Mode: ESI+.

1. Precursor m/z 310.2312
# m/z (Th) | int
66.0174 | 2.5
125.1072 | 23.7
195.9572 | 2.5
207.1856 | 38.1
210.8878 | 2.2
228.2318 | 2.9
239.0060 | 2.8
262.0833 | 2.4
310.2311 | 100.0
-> Tentative composition C17H32N3S+. Estimated probability 0.66. Observed at 27.2 min. Energy setting: 21.
Peak formulas, by exact mass: 310.2311 C17H32N3S+ (precursor); 207.1856 C13H23N2+ loss of C4H9NS; 125.1072 C7H13N2+ loss of C10H19NS

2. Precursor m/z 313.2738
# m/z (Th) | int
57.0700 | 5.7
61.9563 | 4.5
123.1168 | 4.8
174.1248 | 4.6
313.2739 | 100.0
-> Tentative composition C19H37O3+. Estimated probability 0.60. Observed at 27.0 min. Energy setting: 21.
Peak formulas, by exact mass: 313.2739 C19H37O3+ (precursor); 123.1168 C9H15+ loss of C10H22O3; 57.0700 C4H9+

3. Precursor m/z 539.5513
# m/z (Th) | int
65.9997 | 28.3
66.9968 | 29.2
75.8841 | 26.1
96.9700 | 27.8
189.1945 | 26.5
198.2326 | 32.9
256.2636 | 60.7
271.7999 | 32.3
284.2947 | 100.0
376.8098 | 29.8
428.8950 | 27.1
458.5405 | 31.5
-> Tentative composition C34H71N2O2+. This scan alone may not settle the call. Observed at 27.2 min. Energy setting: 21.

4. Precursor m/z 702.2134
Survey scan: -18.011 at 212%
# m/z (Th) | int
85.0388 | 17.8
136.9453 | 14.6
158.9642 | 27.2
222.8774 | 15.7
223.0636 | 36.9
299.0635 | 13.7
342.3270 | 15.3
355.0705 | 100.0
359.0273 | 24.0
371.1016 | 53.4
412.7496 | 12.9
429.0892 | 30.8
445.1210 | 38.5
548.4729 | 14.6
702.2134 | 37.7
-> Likely siloxane background ion. Estimated probability 0.95. Observed at 27.2 min. Energy setting: 21.

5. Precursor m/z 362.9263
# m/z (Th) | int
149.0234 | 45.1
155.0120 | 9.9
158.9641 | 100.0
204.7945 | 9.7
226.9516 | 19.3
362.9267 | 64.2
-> Reads as salt cluster ion (C5H5O10Na6+). Estimated probability 0.95. The spectrum may be mixed. Observed at 27.2 min. Energy setting: 21.

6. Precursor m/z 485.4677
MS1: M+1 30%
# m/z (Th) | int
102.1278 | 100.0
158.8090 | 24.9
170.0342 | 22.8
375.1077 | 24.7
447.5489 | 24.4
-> Formula candidates: C29H61N2O3+, score 0.16. Observed at 27.1 min. Energy setting: 21.

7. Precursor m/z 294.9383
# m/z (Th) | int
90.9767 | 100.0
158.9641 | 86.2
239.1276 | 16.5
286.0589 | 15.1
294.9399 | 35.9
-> Likely inorganic or metal-containing ion. Estimated probability 0.80. Observed at 27.2 min. Energy setting: 21.

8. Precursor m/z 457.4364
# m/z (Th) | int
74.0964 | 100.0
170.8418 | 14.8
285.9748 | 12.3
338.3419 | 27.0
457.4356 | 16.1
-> Tentative composition C27H57N2O3+. This scan alone may not settle the call. Estimated probability 0.80. Observed at 27.0 min. Energy setting: 21.
Peak formulas, by exact mass: 457.4356 C27H57N2O3+ (precursor); 338.3419 C22H44NO+ loss of C5H13NO2; 74.0964 C4H12N+

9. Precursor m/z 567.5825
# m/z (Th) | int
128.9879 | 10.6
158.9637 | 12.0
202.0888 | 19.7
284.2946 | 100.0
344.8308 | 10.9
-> Tentative composition C36H75N2O2+. Estimated probability 0.89. Observed at 27.2 min. Energy setting: 21.
Peak formulas, by exact mass: 284.2946 C18H38NO+

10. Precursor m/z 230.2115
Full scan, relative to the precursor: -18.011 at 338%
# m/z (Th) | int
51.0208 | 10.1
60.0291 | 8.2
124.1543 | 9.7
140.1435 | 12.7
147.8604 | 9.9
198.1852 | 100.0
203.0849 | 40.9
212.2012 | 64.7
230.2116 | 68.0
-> Tentative composition C13H28NO2+. Estimated probability 0.78. Observed at 27.1 min. Energy setting: 21.
Peak formulas, by exact mass: 230.2116 C13H28NO2+ (precursor); 212.2012 C13H26NO+ loss of H2O; 198.1852 C12H24NO+ loss of CH4O; 140.1435 C9H18N+ loss of C4H10O2

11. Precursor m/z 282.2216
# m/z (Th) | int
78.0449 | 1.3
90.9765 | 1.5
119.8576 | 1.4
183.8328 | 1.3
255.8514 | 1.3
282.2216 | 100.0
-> Tentative composition C20H28N+. Observed at 27.2 min. Energy setting: 21.

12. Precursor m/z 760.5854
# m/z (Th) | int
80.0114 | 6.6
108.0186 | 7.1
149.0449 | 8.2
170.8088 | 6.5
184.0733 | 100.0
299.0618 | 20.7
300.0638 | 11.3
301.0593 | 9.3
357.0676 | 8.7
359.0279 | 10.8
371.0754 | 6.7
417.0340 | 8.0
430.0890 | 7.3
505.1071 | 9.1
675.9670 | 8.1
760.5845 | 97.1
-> C42H83NO8P+; most likely C42H82NO8P as [M+H]+. No structure assigned. Class: Glycerophospholipids. Estimated probability 0.84. The spectrum may be mixed. Observed at 27.2 min. Energy setting: 21.
Peak formulas, by exact mass: 760.5845 C42H83NO8P+ (precursor); 184.0733 C5H15NO4P+; 149.0449 C5H9O5+

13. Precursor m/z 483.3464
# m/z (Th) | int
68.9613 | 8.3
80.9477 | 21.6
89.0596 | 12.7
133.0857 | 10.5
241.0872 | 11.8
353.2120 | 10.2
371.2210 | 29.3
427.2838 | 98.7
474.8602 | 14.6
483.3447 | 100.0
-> Tentative composition C31H47O4+. Estimated probability 0.57. Observed at 27.1 min. Energy setting: 21.
Peak formulas, by exact mass: 483.3447 C31H47O4+ (precursor); 427.2838 C27H39O4+ loss of C4H8; 371.2210 C23H31O4+ loss of C8H16; 353.2120 C23H29O3+ loss of C8H18O

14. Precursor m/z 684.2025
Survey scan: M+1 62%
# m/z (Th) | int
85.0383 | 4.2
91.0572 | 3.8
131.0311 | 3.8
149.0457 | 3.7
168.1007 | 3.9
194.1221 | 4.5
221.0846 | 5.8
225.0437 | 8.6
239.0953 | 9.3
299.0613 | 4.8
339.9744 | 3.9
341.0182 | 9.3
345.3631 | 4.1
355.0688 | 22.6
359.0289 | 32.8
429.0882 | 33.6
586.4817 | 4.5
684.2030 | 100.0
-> Likely siloxane background ion. Estimated probability 0.95. Observed at 27.2 min. Energy setting: 21.

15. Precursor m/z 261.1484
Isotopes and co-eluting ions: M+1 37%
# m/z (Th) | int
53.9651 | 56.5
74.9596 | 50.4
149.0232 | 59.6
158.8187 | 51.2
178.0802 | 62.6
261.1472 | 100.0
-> Tentative composition C16H21O3+. Observed at 27.2 min. Energy setting: 21.

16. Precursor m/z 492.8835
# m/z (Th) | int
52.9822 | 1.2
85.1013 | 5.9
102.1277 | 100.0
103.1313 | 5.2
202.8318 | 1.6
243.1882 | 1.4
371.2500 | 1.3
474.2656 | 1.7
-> No confident match or formula. The spectrum may be mixed. Observed at 27.1 min. Energy setting: 21.

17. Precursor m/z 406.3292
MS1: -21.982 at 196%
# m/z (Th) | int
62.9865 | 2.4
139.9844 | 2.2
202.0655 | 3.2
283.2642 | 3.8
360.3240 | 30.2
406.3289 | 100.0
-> Tentative composition C23H45NNaO3+. Estimated probability 0.74. Observed at 27.2 min. Energy setting: 21.
Peak formulas, by exact mass: 406.3289 C23H45NNaO3+ (precursor); 360.3240 C22H43NNaO+ loss of CH2O2
Chance of each structure for C23H45NO3 [M+Na]+: 0.10 Serinolamide A, CCCCCCCCCCCCCC=CCCC(=O)N(C)C(CO)COC; 0.90 other

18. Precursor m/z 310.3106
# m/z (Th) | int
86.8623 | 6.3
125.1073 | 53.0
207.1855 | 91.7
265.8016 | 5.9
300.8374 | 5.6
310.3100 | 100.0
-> Tentative composition C20H40NO+. The spectrum may be mixed. Observed at 27.2 min. Energy setting: 21.

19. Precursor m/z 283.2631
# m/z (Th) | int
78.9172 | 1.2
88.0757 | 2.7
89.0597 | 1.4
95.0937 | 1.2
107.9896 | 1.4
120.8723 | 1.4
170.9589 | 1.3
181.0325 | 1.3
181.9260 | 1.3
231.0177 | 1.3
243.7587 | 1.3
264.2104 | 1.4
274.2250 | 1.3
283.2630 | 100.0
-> Tentative composition C18H35O2+. This scan alone may not settle the call. Observed at 27.2 min. Energy setting: 21.

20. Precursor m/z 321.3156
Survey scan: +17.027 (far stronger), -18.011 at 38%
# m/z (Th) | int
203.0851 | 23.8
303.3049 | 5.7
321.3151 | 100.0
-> Tentative composition C22H41O+. Another ion of the same compound would help confirm this. Observed at 27.1 min. Energy setting: 21.

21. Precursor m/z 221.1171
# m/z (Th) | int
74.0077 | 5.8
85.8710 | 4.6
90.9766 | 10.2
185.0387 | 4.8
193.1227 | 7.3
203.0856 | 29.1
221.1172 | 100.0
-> Composition C13H17O3+; not identified further. Possibly formed in the source. Observed at 27.1 min. Energy setting: 21.

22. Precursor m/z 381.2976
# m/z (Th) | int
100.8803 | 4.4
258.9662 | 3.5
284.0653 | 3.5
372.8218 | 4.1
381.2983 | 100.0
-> Composition C21H42NaO4+; not identified further. Another ion of the same compound would help confirm this. Observed at 27.1 min. Energy setting: 21.

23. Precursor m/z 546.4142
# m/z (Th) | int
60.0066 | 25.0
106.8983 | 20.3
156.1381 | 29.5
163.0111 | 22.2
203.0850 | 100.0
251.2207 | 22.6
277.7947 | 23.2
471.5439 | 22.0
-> Formula candidates: C33H56NO5+, score 0.12. Observed at 27.1 min. Energy setting: 21.

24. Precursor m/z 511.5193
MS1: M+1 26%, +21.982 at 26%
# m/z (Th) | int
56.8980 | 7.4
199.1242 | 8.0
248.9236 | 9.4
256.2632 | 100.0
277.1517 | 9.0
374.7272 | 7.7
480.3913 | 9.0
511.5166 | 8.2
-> Tentative composition C32H67N2O2+. This scan alone may not settle the call. Estimated probability 0.84. Observed at 27.0 min. Energy setting: 21.
Peak formulas, by exact mass: 511.5166 C32H67N2O2+ (precursor); 256.2632 C16H34NO+

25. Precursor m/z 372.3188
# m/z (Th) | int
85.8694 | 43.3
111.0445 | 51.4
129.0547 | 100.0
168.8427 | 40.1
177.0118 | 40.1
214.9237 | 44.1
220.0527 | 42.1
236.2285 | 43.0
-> Composition C22H43O4+; not identified further. What was isolated is the M+1 isotope of that ion. Observed at 27.2 min. Energy setting: 21.

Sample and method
Source: Homo sapiens; human cytomegalovirus
Mass spectrometer: Thermo Orbitrap Exploris 240
Preparation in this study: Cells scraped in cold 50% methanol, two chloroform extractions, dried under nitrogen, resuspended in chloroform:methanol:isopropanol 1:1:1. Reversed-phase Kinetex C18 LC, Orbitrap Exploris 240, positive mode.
Sample metadata: dose: 100 ug/mL; time: 72 hours post infection; strain: primary human foreskin fibroblasts (HFF); treatment: HCMV infection with phosphonoacetic acid; method: positive mode, reversed phase C18; material: cultured primary fibroblast cells
Project: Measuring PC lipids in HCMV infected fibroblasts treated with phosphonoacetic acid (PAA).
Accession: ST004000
